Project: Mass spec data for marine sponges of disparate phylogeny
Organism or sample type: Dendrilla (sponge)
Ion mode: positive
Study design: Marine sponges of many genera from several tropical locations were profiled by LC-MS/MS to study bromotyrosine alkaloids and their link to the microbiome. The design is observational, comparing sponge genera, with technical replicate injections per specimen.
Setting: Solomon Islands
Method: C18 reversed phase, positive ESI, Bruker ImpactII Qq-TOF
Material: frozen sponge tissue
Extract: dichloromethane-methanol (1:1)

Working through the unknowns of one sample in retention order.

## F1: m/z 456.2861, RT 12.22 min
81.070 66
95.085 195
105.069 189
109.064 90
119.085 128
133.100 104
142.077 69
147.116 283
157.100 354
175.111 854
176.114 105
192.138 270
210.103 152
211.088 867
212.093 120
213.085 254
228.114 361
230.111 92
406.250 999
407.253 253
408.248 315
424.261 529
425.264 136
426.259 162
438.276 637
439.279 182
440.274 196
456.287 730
Best ion formula, uncertain: C25H43ClNO4+. Estimated probability 0.54.
Peak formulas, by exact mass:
81.070 = C6H9+
95.085 = C7H11+
105.069 = C8H9+
109.064 = C7H9O+
119.085 = C9H11+
133.100 = C10H13+
147.116 = C11H15+
157.100 = C12H13+
175.111 = C12H15O+
192.138 = C12H18NO+
210.103 = C12H17ClN+
211.088 = C12H16ClO+
228.114 = C12H19ClNO+
406.250 = C24H37ClNO2+ (loss of CH6O2)
424.261 = C24H39ClNO3+ (loss of CH4O)
438.276 = C25H41ClNO3+ (loss of H2O)
456.287 = C25H43ClNO4+ (precursor)

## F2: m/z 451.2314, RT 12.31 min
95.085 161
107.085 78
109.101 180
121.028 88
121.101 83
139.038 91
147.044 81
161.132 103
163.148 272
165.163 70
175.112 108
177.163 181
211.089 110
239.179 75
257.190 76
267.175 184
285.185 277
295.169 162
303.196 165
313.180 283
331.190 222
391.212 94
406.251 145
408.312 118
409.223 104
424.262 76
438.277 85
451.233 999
Likely formula C24H34O8 ([M+H]+, ion C24H35O8+). Estimated probability 0.85.
Peak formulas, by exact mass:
95.085 = C7H11+
107.085 = C8H11+
109.101 = C8H13+
121.028 = C7H5O2+
121.101 = C9H13+
139.038 = C7H7O3+
147.044 = C9H7O2+
161.132 = C12H17+
163.148 = C12H19+
165.163 = C12H21+
175.112 = C12H15O+
177.163 = C13H21+
239.179 = C18H23+
257.190 = C18H25O+
267.175 = C19H23O+
285.185 = C19H25O2+
303.196 = C19H27O3+
313.180 = C20H25O3+
331.190 = C20H27O4+
409.223 = C22H33O7+ (loss of C2H2O)
451.233 = C24H35O8+ (precursor)

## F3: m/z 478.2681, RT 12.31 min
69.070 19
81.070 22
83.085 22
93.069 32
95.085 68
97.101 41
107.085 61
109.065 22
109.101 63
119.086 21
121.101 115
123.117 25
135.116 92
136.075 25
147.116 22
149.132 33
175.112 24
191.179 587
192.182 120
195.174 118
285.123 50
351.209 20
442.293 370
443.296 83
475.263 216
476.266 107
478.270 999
Likely formula C25H42ClNO4 ([M+Na]+, ion C25H42ClNNaO4+). This scan alone may not settle the call. Estimated probability 0.80.
Peak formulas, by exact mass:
93.069 = C7H9+
95.085 = C7H11+
97.101 = C7H13+
107.085 = C8H11+
109.101 = C8H13+
121.101 = C9H13+
123.117 = C9H15+
135.116 = C10H15+
136.075 = C8H10NO+
149.132 = C11H17+
175.112 = C12H15O+
191.179 = C14H23+
195.174 = C13H23O+
285.123 = C13H23ClNaO3+
442.293 = C25H41NNaO4+ (loss of HCl)

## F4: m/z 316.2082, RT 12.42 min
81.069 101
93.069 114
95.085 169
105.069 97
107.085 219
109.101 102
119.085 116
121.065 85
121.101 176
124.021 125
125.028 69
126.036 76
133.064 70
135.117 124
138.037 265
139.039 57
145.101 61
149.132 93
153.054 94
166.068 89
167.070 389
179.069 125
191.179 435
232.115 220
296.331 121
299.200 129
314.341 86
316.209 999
Small ions: 149.132 C11H17+, 145.101 C11H13+, 135.117 C10H15+, 121.101 C9H13+, 119.085 C9H11+, 109.101 C8H13+, 107.085 C8H11+, 105.069 C8H9+, 95.085 C7H11+, 93.069 C7H9+, 81.069 C6H9+.

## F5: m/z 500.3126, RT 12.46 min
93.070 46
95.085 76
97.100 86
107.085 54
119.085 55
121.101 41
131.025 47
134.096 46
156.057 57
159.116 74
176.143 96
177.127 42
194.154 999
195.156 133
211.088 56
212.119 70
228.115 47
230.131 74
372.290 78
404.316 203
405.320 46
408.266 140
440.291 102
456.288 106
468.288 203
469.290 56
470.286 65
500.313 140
Formula candidates: C26H47NO6P+ 0.43. Neutral losses: C2H4O2 to 440.291. Small ions: 159.116 C12H15+, 119.085 C9H11+, 107.085 C8H11+, 97.100 C7H13+, 95.085 C7H11+.

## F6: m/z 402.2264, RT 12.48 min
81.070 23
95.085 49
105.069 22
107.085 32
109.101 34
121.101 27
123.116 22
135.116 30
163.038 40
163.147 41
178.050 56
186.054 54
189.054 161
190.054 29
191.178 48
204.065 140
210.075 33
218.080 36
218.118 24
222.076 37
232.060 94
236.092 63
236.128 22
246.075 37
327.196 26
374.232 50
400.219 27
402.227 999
Likely formula C23H31NO5 ([M+H]+, ion C23H32NO5+). Estimated probability 0.78.
Peak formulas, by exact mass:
81.070 = C6H9+
95.085 = C7H11+
105.069 = C8H9+
107.085 = C8H11+
109.101 = C8H13+
121.101 = C9H13+
123.116 = C9H15+
135.116 = C10H15+
163.038 = C9H7O3+
163.147 = C12H19+
178.050 = C9H8NO3+
186.054 = C11H8NO2+
189.054 = C11H9O3+
191.178 = C14H23+
204.065 = C11H10NO3+
210.075 = C10H12NO4+
218.080 = C12H12NO3+
218.118 = C13H16NO2+
222.076 = C11H12NO4+
232.060 = C12H10NO4+
236.092 = C12H14NO4+
236.128 = C13H18NO3+
246.075 = C13H12NO4+
327.196 = C21H27O3+ (loss of C2H5NO2)
374.232 = C22H32NO4+ (loss of CO)
402.227 = C23H32NO5+ (precursor)

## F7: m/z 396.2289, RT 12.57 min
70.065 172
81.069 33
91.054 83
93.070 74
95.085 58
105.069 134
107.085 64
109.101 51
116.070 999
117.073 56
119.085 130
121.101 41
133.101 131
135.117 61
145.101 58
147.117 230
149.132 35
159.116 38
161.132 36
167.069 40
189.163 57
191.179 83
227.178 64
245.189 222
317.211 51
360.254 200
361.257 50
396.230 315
Formula candidates: C21H35NO4P+ 0.60. Assuming C21H35NO4P+: main product ions: 245.189 C17H25O+, 227.178 C17H23+, 191.179 C14H23+, 189.163 C14H21+, 147.117 C11H15+, 145.101 C11H13+, 135.117 C10H15+, 133.101 C10H13+, 121.101 C9H13+, 119.085 C9H11+, 109.101 C8H13+, 107.085 C8H11+, 105.069 C8H9+, 95.085 C7H11+, 93.070 C7H9+, 91.054 C7H7+, 70.065 C4H8N+.

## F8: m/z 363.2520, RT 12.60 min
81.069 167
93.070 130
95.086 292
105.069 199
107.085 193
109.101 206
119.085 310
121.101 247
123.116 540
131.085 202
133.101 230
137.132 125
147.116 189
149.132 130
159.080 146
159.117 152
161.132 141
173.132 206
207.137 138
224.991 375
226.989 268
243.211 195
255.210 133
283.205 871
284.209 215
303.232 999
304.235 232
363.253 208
Likely formula C22H34O4 ([M+H]+, ion C22H35O4+). Estimated probability 0.83.
Peak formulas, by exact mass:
81.069 = C6H9+
93.070 = C7H9+
95.086 = C7H11+
105.069 = C8H9+
107.085 = C8H11+
109.101 = C8H13+
119.085 = C9H11+
121.101 = C9H13+
123.116 = C9H15+
131.085 = C10H11+
133.101 = C10H13+
137.132 = C10H17+
147.116 = C11H15+
149.132 = C11H17+
159.080 = C11H11O+
159.117 = C12H15+
161.132 = C12H17+
173.132 = C13H17+
207.137 = C13H19O2+
243.211 = C18H27+
255.210 = C19H27+
283.205 = C20H27O+ (loss of C2H8O3)
303.232 = C20H31O2+ (loss of C2H4O2)
363.253 = C22H35O4+ (precursor)

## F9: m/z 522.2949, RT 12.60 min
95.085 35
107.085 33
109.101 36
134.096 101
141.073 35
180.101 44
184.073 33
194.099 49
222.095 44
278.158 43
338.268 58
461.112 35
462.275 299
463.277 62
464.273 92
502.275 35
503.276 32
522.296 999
Neutral losses: C2H4O2 to 462.275. Small ions: 134.096 C9H12N+, 109.101 C8H13+, 107.085 C8H11+, 95.085 C7H11+.

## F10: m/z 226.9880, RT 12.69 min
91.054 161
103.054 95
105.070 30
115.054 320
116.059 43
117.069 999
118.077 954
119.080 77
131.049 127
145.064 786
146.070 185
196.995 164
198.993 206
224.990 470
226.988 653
Best ion formula, uncertain: C10H10BrO+. The selected precursor is its M+2 isotope peak. Estimated probability 0.56.

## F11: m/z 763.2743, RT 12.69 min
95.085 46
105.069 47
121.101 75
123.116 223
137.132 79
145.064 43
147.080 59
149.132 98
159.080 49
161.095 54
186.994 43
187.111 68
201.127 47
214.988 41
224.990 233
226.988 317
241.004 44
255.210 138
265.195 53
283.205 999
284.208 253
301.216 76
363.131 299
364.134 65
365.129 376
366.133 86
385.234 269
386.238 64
Small ions: 149.132 C11H17+, 137.132 C10H17+, 123.116 C9H15+, 121.101 C9H13+.

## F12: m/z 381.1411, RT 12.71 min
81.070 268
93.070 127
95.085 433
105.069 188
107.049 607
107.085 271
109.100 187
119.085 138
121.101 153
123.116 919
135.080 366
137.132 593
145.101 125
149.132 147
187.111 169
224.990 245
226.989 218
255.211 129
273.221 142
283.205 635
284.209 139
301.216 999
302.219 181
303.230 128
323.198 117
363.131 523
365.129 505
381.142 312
Likely formula C20H29BrO2 ([M+H]+, ion C20H30BrO2+). Estimated probability 0.76.
Peak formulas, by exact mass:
81.070 = C6H9+
93.070 = C7H9+
95.085 = C7H11+
105.069 = C8H9+
107.049 = C7H7O+
107.085 = C8H11+
109.100 = C8H13+
119.085 = C9H11+
121.101 = C9H13+
123.116 = C9H15+
135.080 = C9H11O+
137.132 = C10H17+
145.101 = C11H13+
149.132 = C11H17+
187.111 = C13H15O+
224.990 = C10H10BrO+
255.211 = C19H27+
273.221 = C19H29O+
283.205 = C20H27O+ (loss of H3BrO)
301.216 = C20H29O2+ (loss of HBr)
363.131 = C20H28BrO+ (loss of H2O)
381.142 = C20H30BrO2+ (precursor)

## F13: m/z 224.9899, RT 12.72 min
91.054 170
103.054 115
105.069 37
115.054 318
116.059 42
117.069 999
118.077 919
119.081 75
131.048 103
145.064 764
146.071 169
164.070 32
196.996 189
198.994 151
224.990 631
Likely formula C10H9BrO ([M+H]+, ion C10H10BrO+). Estimated probability 0.81.
Peak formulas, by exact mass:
91.054 = C7H7+
103.054 = C8H7+
115.054 = C9H7+
117.069 = C9H9+
118.077 = C9H10+•
131.048 = C9H7O+ (loss of CH3Br)
145.064 = C10H9O+ (loss of HBr)
196.996 = C9H10Br+ (loss of CO)
224.990 = C10H10BrO+ (precursor)

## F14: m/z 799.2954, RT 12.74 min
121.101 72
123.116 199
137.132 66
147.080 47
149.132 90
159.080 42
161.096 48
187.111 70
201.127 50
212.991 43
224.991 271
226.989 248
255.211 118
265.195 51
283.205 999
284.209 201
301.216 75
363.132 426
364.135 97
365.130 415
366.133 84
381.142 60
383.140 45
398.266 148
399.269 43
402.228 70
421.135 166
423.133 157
Small ions: 149.132 C11H17+, 137.132 C10H17+, 123.116 C9H15+, 121.101 C9H13+.

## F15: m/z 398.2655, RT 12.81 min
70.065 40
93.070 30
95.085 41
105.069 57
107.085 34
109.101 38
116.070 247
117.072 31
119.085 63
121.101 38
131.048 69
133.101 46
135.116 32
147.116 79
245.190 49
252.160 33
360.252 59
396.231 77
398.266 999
Likely formula C23H37NO3 ([M+Na]+, ion C23H37NNaO3+). This ion alone may not settle the call. Estimated probability 0.82.
Peak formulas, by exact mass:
70.065 = C4H8N+
93.070 = C7H9+
95.085 = C7H11+
105.069 = C8H9+
107.085 = C8H11+
109.101 = C8H13+
116.070 = C5H10NO2+
119.085 = C9H11+
121.101 = C9H13+
131.048 = C9H7O+
133.101 = C10H13+
135.116 = C10H15+
147.116 = C11H15+
245.190 = C17H25O+
360.252 = C22H34NO3+ (loss of CH3Na)
398.266 = C23H37NNaO3+ (precursor)
